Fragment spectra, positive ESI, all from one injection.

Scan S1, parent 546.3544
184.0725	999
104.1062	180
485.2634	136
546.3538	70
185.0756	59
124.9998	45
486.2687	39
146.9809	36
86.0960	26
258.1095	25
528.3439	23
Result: Likely the lipid LPC 20:3 (C28H52NO7P, [M+H]+). Confidence 0.73. Retention time: 401 s.

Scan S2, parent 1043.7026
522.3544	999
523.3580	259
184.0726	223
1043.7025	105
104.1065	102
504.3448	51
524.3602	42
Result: Composition C52H105N2O14P2+; not identified further. Some main peaks are unassigned, so the spectrum may be mixed. Retention time: 404 s.

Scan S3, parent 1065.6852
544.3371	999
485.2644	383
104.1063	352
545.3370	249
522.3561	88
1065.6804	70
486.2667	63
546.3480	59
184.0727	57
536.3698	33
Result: Composition C52H104N2NaO14P2+; not identified further. Some main peaks are unassigned, so the spectrum may be mixed. Retention time: 405 s.

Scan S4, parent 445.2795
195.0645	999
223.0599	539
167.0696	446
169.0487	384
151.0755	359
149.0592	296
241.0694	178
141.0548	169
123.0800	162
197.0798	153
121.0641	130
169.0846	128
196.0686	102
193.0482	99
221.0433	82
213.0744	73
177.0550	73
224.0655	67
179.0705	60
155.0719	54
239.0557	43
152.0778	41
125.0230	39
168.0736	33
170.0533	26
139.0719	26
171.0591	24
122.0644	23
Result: Fragments with one fitting formula: 151.0755 C9H11O2+, 141.0548 C7H9O3+, 123.0800 C8H11O+. Retention time: 410 s.

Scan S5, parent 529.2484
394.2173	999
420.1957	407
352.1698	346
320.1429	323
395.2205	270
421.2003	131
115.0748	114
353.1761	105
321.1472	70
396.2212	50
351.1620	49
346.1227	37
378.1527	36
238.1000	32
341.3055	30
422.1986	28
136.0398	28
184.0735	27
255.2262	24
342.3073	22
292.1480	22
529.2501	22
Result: Peaks explained: 394.2173 C25H29FNO2+, 115.0748 C6H11O2+. C32H34FN2O4+; most likely C32H33FN2O4 as [M+H]+. No structure assigned. Class: Pyrroles. Confidence 0.90. Retention time: 421 s.
Chance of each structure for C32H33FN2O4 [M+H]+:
COC(=O)CCCCn1c(-c2ccc(F)cc2)c(-c2ccccc2)c(C(=O)Nc2ccc(O)cc2)c1C(C)C (in silico), p=11%
COC(=O)CCCCn1c(-c2ccc(F)cc2)c(-c2ccccc2)c(C(=O)Nc2ccccc2O)c1C(C)C (in silico), p=4%
none of these, p=85%

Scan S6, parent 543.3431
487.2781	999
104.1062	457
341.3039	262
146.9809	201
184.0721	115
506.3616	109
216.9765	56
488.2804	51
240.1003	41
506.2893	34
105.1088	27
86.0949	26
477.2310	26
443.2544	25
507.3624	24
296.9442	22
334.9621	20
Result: Losses from the precursor: C4H8 to 487.2781. Fragments with one fitting formula: 104.1062 C5H14NO+. Possible markers: 104.1062 (choline). Retention time: 434 s.

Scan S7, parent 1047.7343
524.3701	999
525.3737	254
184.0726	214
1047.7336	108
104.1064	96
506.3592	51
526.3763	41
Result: Main product ions: 184.0726 C5H15NO4P+, 104.1064 C5H14NO+. Composition C52H109N2O14P2+; not identified further. Some main peaks are unassigned, so the spectrum may be mixed. Retention time: 435 s.

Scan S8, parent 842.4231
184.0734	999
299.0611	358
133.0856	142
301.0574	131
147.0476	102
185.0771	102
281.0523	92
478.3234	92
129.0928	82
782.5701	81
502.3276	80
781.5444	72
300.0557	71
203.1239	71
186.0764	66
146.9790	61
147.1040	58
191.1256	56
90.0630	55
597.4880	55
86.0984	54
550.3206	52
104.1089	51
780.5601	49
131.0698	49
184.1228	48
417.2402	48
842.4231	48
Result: Reads as siloxane background ion. This scan alone may not settle the call. Confidence 0.93. Retention time: 441 s.

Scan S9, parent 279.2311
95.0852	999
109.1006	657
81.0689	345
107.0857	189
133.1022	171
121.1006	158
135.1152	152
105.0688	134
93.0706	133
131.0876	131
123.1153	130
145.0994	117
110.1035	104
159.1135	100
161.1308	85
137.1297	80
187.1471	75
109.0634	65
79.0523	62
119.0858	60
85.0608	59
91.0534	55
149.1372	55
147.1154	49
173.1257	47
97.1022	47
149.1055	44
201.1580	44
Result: Tentatively the lipid FA 18:3 (C18H30O2, [M+H]+). This scan alone may not settle the call. Confidence 0.69. Retention time: 451 s.

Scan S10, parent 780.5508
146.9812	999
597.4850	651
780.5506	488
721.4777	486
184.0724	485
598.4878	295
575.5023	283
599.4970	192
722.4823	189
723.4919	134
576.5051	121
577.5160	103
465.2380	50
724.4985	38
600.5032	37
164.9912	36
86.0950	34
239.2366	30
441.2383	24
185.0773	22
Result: Main product ions: 721.4777 C39H71NaO8P+, 599.4970 C37H68NaO4+, 575.5023 C37H67O4+, 146.9812 C2H5NaO4P+. C42H80NNaO8P+; most likely C42H80NO8P as [M+Na]+. No structure assigned. Class: Glycerophospholipids. Confidence 0.74. Retention time: 451 s.

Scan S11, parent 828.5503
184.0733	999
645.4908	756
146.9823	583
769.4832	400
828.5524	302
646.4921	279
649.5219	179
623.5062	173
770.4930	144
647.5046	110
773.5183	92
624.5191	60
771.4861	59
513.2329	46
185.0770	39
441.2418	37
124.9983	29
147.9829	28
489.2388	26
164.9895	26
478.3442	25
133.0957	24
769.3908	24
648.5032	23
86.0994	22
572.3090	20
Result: Best ion formula, uncertain: C46H80NNaO8P+. Retention time: 453 s.

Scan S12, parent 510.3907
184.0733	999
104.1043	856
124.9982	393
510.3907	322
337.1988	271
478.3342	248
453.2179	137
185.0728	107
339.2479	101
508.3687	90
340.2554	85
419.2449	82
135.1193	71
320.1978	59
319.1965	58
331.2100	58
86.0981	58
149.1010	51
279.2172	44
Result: Composition C26H57NO6P+; not identified further. This scan alone may not settle the call. Retention time: 453 s.

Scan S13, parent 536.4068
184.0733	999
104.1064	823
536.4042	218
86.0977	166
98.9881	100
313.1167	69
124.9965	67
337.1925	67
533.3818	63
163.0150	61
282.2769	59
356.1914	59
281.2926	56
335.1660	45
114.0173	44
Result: Tentatively the lipid LPC O-20:1 (C28H58NO6P, [M+H]+). Confidence 0.54. Retention time: 460 s.

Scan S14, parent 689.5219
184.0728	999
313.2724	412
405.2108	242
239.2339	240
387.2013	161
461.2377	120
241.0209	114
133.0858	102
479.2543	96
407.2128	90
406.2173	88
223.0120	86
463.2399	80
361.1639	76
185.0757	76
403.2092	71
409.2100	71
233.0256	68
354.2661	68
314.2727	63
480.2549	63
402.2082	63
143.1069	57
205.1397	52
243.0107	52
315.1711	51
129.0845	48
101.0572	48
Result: Best ion formula, uncertain: C37H74N2O7P+. This scan alone may not settle the call. Confidence 0.71. Retention time: 468 s.

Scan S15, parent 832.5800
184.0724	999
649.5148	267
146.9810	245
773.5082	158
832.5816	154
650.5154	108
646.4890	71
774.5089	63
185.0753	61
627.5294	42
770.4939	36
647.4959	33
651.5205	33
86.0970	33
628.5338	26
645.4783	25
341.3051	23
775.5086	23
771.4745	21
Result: Fragments: 773.5082 C43H75NaO8P+, 646.4890 C37H70NNaO4P+, 146.9810 C2H5NaO4P+. Best ion formula, uncertain: C46H84NNaO8P+. Class: Glycerophospholipids. Confidence 0.61. Retention time: 471 s.

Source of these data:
Organism or sample type: Homo sapiens
Mass spectrometer: maXis
Material: plasma
Data set: S aureus infection biomarkers
Tags: GNPS, Metabolomics, plasma, human
Accession: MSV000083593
